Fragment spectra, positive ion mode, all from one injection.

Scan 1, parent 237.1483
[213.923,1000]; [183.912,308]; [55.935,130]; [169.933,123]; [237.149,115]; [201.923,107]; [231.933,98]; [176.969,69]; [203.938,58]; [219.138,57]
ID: Composition C14H21O3+; not identified further. This ion alone may not settle the call. Some main peaks are unassigned, so the spectrum may be mixed. It comes off at 8.3 min.

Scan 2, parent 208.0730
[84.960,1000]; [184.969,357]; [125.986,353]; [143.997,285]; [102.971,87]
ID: Ion formula probably C9H15KNO2+. This ion alone may not settle the call. Some main peaks are unassigned, so the spectrum may be mixed. It comes off at 8.1 min.

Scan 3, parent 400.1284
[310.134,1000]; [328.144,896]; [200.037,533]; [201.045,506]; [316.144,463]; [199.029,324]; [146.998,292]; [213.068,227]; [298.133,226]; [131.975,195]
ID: Reads as iron adduct ion (FeC16H28N2O6+). It comes off at 8.2 min.

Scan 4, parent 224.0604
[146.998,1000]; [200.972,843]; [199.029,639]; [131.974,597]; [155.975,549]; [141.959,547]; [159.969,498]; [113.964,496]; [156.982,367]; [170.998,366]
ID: Not annotated. It comes off at 8.2 min.

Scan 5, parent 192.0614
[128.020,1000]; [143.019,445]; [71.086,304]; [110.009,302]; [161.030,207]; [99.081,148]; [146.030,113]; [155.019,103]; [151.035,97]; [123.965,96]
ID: Unassigned. It comes off at 8.3 min.

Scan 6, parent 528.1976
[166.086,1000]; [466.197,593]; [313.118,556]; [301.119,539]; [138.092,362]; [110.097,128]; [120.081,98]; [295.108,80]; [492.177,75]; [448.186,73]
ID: Ion C26H30N3O9+, likely [M+H]+ of C26H29N3O9; structure open. It comes off at 8.3 min.
Annotated peaks: 110.097 C7H12N+ | 120.081 C8H10N+ | 138.092 C8H12NO+ | 166.086 C9H12NO2+ | 295.108 C17H15N2O3+ | 301.119 C16H17N2O4+ | 313.118 C17H17N2O4+ | 448.186 C25H26N3O5+ (CH4O4 lost) | 466.197 C25H28N3O6+ (CH2O3 lost) | 492.177 C26H26N3O7+ (2 H2O lost)

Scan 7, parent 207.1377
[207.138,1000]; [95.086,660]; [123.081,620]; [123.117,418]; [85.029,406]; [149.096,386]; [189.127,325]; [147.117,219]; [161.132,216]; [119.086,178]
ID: Composition C13H19O2+; not identified further. A better scan would help confirm this. It comes off at 8.2 min.
Annotated peaks: 85.029 C4H5O2+ | 95.086 C7H11+ | 119.086 C9H11+ (C4H8O2 lost) | 123.081 C8H11O+ (C5H8O lost) | 123.117 C9H15+ (C4H4O2 lost) | 147.117 C11H15+ (C2H4O2 lost) | 149.096 C10H13O+ (C3H6O lost) | 161.132 C12H17+ (CH2O2 lost) | 189.127 C13H17O+ (H2O lost) | 207.138 precursor

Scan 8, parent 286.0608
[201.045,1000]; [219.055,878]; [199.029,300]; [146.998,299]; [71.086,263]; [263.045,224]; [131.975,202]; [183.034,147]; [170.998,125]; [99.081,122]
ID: Reads as iron adduct ion (FeC10H18N2O4+). It comes off at 8.2 min.

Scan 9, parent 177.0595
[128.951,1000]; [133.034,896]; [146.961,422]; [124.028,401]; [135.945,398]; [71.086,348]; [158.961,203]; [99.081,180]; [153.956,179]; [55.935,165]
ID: By mass alone: 99.081 C6H11O+, 71.086 C5H11+. It comes off at 8.2 min.

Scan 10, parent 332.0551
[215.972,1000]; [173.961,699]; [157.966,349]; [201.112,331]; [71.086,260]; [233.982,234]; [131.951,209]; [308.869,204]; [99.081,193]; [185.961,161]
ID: Likely inorganic or metal-containing ion. It comes off at 8.3 min.

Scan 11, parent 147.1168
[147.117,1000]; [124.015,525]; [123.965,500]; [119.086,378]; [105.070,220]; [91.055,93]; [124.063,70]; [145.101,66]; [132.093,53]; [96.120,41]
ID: Ion formula probably C11H15+. It comes off at 8.3 min.

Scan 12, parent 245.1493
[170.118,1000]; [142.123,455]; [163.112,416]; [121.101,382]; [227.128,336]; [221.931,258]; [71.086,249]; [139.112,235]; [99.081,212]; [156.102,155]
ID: Ion formula probably C11H21N2O4+. It comes off at 8.3 min.
Annotated peaks: 71.086 C5H11+ | 99.081 C6H11O+ | 121.101 C9H13+ | 139.112 C9H15O+ | 142.123 C8H16NO+ | 156.102 C8H14NO2+ (C3H7NO2 lost) | 170.118 C9H16NO2+ (C2H5NO2 lost)
Candidates for C11H20N2O4 [M+H]+, with the chance of each: 0.04 CC(C)CCC(=O)NC(C)C(=O)NCC(=O)O (in silico) | 0.03 2-[[4-oxo-4-(pentylamino)butanoyl]amino]acetic acid, CCCCCNC(=O)CCC(=O)NCC(=O)O | 0.03 CC(=O)NCCCCCCC(=O)NCC(=O)O (in silico) | 0.90 other

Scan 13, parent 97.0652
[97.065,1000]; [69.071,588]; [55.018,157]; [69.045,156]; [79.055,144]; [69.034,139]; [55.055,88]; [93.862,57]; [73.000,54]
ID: Ion C6H9O+, likely [M+H]+ of C6H8O; structure open. It comes off at 8.1 min.
Annotated peaks: 55.018 C3H3O+ (C3H6 lost) | 55.055 C4H7+ (C2H2O lost) | 69.034 C4H5O+ (C2H4 lost) | 69.071 C5H9+ (CO lost) | 79.055 C6H7+ (H2O lost) | 97.065 precursor
Candidates for C6H8O [M+H]+, with the chance of each: 0.12 2-cyclohexen-1-one, O=C1C=CCCC1 | 0.11 3-methyl-2-cyclopenten-1-one, CC1=CC(=O)CC1 | 0.06 CC1=CCCC1=O | 0.71 other

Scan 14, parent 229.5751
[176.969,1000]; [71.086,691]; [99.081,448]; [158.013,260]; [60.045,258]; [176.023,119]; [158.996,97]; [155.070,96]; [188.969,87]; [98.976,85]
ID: Unknown. It comes off at 8.1 min.

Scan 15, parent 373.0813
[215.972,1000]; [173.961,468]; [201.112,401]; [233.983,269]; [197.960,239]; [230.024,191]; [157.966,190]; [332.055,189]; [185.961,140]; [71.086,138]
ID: By mass alone: 71.086 C5H11+. Candidate ion formulas, none certain: C13H17N4O7S+ (score 0.43, explains 92%). It comes off at 8.1 min.

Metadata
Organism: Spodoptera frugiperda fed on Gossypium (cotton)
Instrument: Q Exactive
Preparation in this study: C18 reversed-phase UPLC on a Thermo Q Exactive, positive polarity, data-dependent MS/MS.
Material: larval faeces
Method: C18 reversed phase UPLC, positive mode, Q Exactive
Project: Massive Cotton pos gutcontent faeces
